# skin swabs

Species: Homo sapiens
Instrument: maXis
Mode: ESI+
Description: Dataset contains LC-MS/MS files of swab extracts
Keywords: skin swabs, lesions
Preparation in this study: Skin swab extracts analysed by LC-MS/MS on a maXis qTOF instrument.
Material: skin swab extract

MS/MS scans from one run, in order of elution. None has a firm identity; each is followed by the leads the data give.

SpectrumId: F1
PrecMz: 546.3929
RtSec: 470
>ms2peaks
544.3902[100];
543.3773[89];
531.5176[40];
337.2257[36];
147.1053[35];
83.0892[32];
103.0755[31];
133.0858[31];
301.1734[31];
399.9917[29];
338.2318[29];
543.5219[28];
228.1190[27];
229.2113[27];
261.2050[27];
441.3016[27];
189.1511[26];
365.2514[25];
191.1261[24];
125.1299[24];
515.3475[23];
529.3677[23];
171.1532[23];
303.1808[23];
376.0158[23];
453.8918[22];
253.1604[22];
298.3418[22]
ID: Neutral losses: NH3 to 529.3677, CH5N to 515.3475.

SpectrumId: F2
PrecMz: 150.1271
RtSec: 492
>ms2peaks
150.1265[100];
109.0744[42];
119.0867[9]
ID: Tentative composition C10H16N+. This scan alone may not settle the call.

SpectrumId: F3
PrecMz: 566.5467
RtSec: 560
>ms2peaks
264.2684[100] = C18H34N+;
548.5378[80] = C36H70NO2+ (loss of H2O);
282.2794[41] = C18H36NO+;
564.6512[29];
265.2705[29];
549.5436[29];
310.3102[26] = C20H40NO+;
252.2682[21] = C17H34N+;
550.5451[18];
236.2372[16] = C16H30N+;
173.1164[12] = C9H17O3+;
228.1209[12];
523.1725[12];
300.2738[11];
395.2469[11];
214.0807[10];
278.2822[10] = C19H36N+;
294.3055[10];
253.2714[9];
303.8319[8];
220.9668[8];
309.3244[7];
355.9443[7];
527.4075[7];
564.1225[7];
299.3006[7];
340.3209[7] = C21H42NO2+;
451.0375[7]
ID: A weak lead: Cer 36:1;O2, C36H71NO3, [M+H]+. (p = 0.66)
